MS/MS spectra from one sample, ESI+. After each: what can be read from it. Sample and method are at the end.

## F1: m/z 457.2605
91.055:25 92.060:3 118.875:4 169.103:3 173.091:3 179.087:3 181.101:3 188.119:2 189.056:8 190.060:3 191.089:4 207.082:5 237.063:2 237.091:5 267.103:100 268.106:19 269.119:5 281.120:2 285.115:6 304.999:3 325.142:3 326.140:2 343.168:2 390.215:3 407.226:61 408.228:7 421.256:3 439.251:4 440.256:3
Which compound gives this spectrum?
Tentative composition C27H37O6+. (p = 0.79). RT = 240 s.
Peaks:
  m/z 91.055 C7H7+
  m/z 189.056 C11H9O3+
  m/z 207.082 C15H11O+
  m/z 237.091 C16H13O2+
  m/z 267.103 C17H15O3+
  m/z 269.119 C17H17O3+
  m/z 285.115 C17H17O4+
  m/z 407.226 C26H31O4+
  m/z 439.251 C27H35O5+

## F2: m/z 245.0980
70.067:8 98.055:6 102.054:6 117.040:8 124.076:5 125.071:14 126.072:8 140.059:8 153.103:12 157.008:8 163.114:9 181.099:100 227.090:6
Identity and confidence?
The ion is C10H17N2O3S+. A better scan would help confirm this. RT = 42 s

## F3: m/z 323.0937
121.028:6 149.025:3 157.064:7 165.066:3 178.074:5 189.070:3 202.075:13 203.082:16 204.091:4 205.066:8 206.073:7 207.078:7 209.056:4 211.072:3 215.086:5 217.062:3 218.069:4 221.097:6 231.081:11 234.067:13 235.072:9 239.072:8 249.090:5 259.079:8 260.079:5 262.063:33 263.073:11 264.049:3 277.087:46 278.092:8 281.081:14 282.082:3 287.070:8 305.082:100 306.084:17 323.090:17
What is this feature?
Tentative composition C19H15O5+. A better scan would help confirm this. (p = 0.63). RT = 176 s.
Peaks:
  m/z 121.028 C7H5O2+
  m/z 157.064 C11H9O+
  m/z 205.066 C15H9O+
  m/z 207.078 C15H11O+
  m/z 215.086 C17H11+
  m/z 221.097 C16H13O+
  m/z 231.081 C17H11O+
  m/z 239.072 C15H11O3+
  m/z 249.090 C17H13O2+
  m/z 263.073 C17H11O3+
  m/z 277.087 C18H13O3+
  m/z 281.081 C17H13O4+
  m/z 287.070 C19H11O3+
  m/z 305.082 C19H13O4+
  m/z 323.090 precursor
Chance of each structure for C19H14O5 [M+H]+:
  Tetrangomycin, CC1(O)CC(=O)c2c(ccc3c2C(=O)c2cccc(O)c2C3=O)C1, p=12%
  O=C1c2ccc3c(c2C(=O)c2cccc(O)c21)C(=O)CC(CO)C3, p=3%
  other, p=85%

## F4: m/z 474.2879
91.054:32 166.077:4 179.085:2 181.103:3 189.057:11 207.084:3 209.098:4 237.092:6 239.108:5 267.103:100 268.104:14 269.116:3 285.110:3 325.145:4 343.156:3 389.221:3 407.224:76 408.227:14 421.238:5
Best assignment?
Tentative composition C27H40NO6+. This ion alone may not settle the call. RT = 239 s

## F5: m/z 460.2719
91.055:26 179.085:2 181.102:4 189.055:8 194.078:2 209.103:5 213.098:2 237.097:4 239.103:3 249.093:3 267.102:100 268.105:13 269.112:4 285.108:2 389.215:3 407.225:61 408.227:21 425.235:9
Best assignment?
Tentative composition C26H38NO6+. Some main peaks are unassigned, so the spectrum may be mixed. RT = 219 s

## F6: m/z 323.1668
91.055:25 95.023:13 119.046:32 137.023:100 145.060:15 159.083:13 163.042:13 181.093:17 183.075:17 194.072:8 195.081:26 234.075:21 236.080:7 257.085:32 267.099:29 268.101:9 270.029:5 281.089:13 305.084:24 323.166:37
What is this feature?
Tentative composition C21H23O3+. This ion alone may not settle the call. RT = 251 s

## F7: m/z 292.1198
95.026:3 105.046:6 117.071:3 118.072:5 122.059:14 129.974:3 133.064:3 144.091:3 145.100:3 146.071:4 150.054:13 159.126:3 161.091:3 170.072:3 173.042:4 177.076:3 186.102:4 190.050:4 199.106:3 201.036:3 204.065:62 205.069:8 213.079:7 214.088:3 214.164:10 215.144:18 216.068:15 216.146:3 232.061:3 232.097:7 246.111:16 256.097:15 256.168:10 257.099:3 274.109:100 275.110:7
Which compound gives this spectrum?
Tentative composition C15H18NO5+. (p = 0.65). RT = 145 s.
Peaks:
  m/z 122.059 C7H8NO+
  m/z 150.054 C8H8NO2+
  m/z 204.065 C11H10NO3+
  m/z 216.068 C12H10NO3+
  m/z 232.097 C13H14NO3+
  m/z 246.111 C14H16NO3+
  m/z 256.097 C15H14NO3+
  m/z 274.109 C15H16NO4+

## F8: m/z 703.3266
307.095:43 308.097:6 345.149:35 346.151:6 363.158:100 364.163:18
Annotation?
Tentatively COc1cc(CCc2ccccc2)c(C(=O)O)c(O)c1CC=C(C)C or a related isomer (C21H24O4, [2M+Na]+). Class: Stilbenes. This ion alone may not settle the call. (p = 0.67). RT = 250 s

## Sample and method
MS platform: Maxis II HD Bruker q-TOF
Material: 3-methyl-2,3,6,7,8,8a-hexahydropyrrolo[1,2-a]pyrazine-1,4-dione
Run type: standard
Dataset: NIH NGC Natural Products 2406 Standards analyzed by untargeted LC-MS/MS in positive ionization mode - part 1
